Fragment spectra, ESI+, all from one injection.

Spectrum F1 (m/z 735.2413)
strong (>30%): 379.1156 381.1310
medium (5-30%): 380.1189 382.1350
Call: Ion formula probably C40H40NaO12+. Estimated probability 0.76. It comes off at 3.1 min.
Annotated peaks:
- 381.1310: C29H17O+
- 379.1156: C20H20NaO6+

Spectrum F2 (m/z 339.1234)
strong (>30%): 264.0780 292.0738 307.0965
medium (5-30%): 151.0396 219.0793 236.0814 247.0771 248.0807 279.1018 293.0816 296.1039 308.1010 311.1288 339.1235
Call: Composition C20H19O5+; not identified further. A better scan would help confirm this. It comes off at 3.2 min.

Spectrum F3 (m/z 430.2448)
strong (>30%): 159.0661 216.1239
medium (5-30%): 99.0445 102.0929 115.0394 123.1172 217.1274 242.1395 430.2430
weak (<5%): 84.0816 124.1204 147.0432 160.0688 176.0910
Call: Likely COC(=O)CCC(=O)OCCN1C(C)(C)CC(OC(=O)CCC(=O)OC)CC1(C)C (C21H35NO8, [M+H]+). Estimated probability 0.78. It comes off at 2.7 min.
Candidates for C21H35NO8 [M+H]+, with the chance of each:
- COC(=O)CCC(=O)OCCN1C(C)(C)CC(OC(=O)CCC(=O)OC)CC1(C)C (78%)
- none of these (22%)
Annotated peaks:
- 430.2430: precursor
- 242.1395: C12H20NO4+
- 216.1239: C10H18NO4+
- 159.0661: C7H11O4+ (piece *CCOC(=O)CCC(=O)OC)
- 123.1172: C9H15+
- 115.0394: C5H7O3+ (piece *C(=O)CCC(=O)OC)
- 102.0929: C5H12NO+
- 99.0445: C5H7O2+
- 84.0816: C5H10N+ tetrahydropyridinium (piperidine type)

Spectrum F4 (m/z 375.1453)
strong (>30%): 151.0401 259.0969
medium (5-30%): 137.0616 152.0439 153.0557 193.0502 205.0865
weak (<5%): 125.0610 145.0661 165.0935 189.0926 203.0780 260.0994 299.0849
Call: Ion formula probably C20H23O7+. Estimated probability 0.70. It comes off at 3.0 min.
Annotated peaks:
- 259.0969: C15H15O4+
- 205.0865: C12H13O3+
- 193.0502: C10H9O4+
- 153.0557: C8H9O3+
- 151.0401: C8H7O3+

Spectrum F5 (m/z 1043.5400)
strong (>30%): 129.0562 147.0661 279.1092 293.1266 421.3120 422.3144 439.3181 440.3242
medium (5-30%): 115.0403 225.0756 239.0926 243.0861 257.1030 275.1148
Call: By mass alone: 147.0661 C6H11O4+, 115.0403 C5H7O3+. It comes off at 3.4 min.

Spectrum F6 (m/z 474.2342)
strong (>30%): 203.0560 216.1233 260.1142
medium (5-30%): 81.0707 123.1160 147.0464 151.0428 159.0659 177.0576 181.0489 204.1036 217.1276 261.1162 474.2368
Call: Ion formula probably C22H36NO10+. Estimated probability 0.70. It comes off at 2.6 min.
Annotated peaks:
- 474.2368: precursor
- 260.1142: C11H18NO6+
- 216.1233: C10H18NO4+
- 204.1036: C12H14NO2+
- 203.0560: C8H11O6+
- 159.0659: C7H11O4+
- 81.0707: C6H9+

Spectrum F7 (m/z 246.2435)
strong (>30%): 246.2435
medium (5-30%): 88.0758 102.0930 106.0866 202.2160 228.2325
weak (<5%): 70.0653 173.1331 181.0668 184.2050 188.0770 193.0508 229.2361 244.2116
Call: Composition C14H32NO2+; not identified further. A better scan would help confirm this. Estimated probability 0.96. It comes off at 3.1 min.
Candidates, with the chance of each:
- 2-[decyl(2-hydroxyethyl)amino]ethanol, CCCCCCCCCCN(CCO)CCO as [M+H]+ (9%)
- Myristic acid, CCCCCCCCCCCCCC(=O)O as [M+NH4]+ (6%)
- none of these (85%)
Annotated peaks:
- 246.2435: precursor
- 228.2325: C14H30NO+ (H2O lost)
- 106.0866: C4H12NO2+
- 88.0758: C4H10NO+
- 70.0653: C4H8N+

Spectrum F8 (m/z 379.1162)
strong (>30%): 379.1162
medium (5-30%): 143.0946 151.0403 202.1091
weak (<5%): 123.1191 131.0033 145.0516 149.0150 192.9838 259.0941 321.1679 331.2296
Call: Ion formula probably C20H20NaO6+. A better scan would help confirm this. It comes off at 3.0 min.

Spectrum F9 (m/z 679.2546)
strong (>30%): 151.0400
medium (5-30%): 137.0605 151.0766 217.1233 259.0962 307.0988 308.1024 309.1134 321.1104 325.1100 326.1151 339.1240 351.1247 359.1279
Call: Ion formula probably C40H39O10+. Estimated probability 0.55. It comes off at 3.3 min.
Annotated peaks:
- 351.1247: C21H19O5+
- 339.1240: C20H19O5+
- 325.1100: C19H17O5+
- 309.1134: C19H17O4+
- 307.0988: C19H15O4+
- 217.1233: C14H17O2+
- 151.0766: C9H11O2+
- 151.0400: C8H7O3+
- 137.0605: C8H9O2+

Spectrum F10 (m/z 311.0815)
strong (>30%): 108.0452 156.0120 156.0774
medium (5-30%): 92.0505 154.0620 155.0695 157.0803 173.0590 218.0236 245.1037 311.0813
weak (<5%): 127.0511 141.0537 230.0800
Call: Likely Sulfadimethoxine, COc1cc(NS(=O)(=O)c2ccc(N)cc2)nc(OC)n1 (C12H14N4O4S, [M+H]+). Likely class: Benzene and substituted derivatives. Estimated probability 0.79. It comes off at 2.9 min.
Candidates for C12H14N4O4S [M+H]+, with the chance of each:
- Sulfadimethoxine, COc1cc(NS(=O)(=O)c2ccc(N)cc2)nc(OC)n1 (79%)
- sulphamoprine, COc1cc(OC)nc(NS(=O)(=O)c2ccc(N)cc2)n1 (9%)
- Sulfadoxine, COc1ncnc(NS(=O)(=O)c2ccc(N)cc2)c1OC (5%)
- none of these (7%)
Annotated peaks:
- 311.0813: precursor
- 245.1037: C12H13N4O2+ (H2O2S lost)
- 218.0236: C6H8N3O4S+ (piece *S(=O)(=O)Nc1cc(OC)nc(OC)n1)
- 156.0774: C6H10N3O2+ (piece *Nc1cc(OC)nc(OC)n1)
- 156.0120: C6H6NO2S+ (piece *S(=O)(=O)c1ccc(N)cc1)
- 154.0620: C6H8N3O2+ (piece *Nc1cc(OC)nc(OC)n1)
- 108.0452: C6H6NO+
- 92.0505: C6H6N+ (piece *c1ccc(N)cc1)

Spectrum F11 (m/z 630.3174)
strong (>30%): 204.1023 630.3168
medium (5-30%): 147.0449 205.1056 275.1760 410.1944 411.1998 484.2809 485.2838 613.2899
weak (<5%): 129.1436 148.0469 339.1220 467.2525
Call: Not annotated. It comes off at 3.0 min.

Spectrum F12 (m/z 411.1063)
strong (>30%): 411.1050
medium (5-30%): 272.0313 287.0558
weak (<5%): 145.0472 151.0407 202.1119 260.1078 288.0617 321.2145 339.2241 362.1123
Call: Ion formula probably C20H20NaO8+. A better scan would help confirm this. Estimated probability 0.70. It comes off at 2.7 min.
Annotated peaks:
- 411.1050: precursor
- 287.0558: C15H11O6+
- 272.0313: C12H9NaO6+•
- 151.0407: C8H7O3+
- 145.0472: C4H10NaO4+

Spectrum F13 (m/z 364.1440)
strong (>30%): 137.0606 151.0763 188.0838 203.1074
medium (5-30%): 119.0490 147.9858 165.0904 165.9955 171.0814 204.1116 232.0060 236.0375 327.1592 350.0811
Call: Probably not a sample metabolite as such: calcium adduct ion, CaC17H26NO5+. Estimated probability 0.54. It comes off at 3.1 min.

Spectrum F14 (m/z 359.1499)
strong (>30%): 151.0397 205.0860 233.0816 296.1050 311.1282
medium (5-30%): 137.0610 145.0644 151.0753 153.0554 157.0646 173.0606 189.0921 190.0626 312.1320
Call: Likely formula C20H22O6 ([M+H]+, ion C20H23O6+). Estimated probability 0.82. It comes off at 3.0 min.
Candidates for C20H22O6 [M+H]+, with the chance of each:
- pinoresinol, COc1cc(C2OCC3C(c4ccc(O)c(OC)c4)OCC23)ccc1O (13%)
- COc1cc(C(=O)C2COC(c3ccc(O)c(OC)c3)C2C)ccc1O (7%)
- none of these (80%)
Annotated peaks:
- 311.1282: C19H19O4+ (CH4O2 lost)
- 296.1050: C18H16O4+•
- 233.0816: C13H13O4+
- 205.0860: C12H13O3+
- 190.0626: C11H10O3+•
- 189.0921: C12H13O2+
- 173.0606: C11H9O2+
- 153.0554: C8H9O3+
- 151.0753: C9H11O2+
- 151.0397: C8H7O3+
- 137.0610: C8H9O2+

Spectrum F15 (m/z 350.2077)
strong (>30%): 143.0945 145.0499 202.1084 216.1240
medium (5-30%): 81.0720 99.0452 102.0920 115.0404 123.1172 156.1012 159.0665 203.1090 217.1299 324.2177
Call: Ranked ion formulas (unconfirmed): C18H28N3O4+ (score 0.56, explains 70%). If right, neutral C18H27N3O4, [M+H]+. Under C18H28N3O4+: main product ions: 216.1240 C10H18NO4+, 202.1084 C9H16NO4+, 159.0665 C7H11O4+, 145.0499 C6H9O4+, 123.1172 C9H15+, 115.0404 C5H7O3+, 102.0920 C5H12NO+, 99.0452 C5H7O2+. It comes off at 2.6 min.

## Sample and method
Sample: a blank or control run
